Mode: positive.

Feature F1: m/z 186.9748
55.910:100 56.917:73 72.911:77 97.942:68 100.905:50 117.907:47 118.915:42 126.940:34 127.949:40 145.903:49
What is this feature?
Likely inorganic or metal-containing ion. RT = 981 s

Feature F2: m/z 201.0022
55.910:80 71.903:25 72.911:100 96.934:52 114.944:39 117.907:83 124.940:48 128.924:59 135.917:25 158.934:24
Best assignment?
Likely inorganic or metal-containing ion. RT = 982 s

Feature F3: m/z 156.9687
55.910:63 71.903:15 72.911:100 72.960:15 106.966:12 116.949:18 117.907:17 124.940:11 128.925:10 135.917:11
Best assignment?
Likely inorganic or metal-containing ion. RT = 998 s

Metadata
Sample origin: Mus musculus
Acquired on: impact II
This injection: method: reversed-phase C18, positive mode, Impact II QTOF; material: brown adipose tissue
Study: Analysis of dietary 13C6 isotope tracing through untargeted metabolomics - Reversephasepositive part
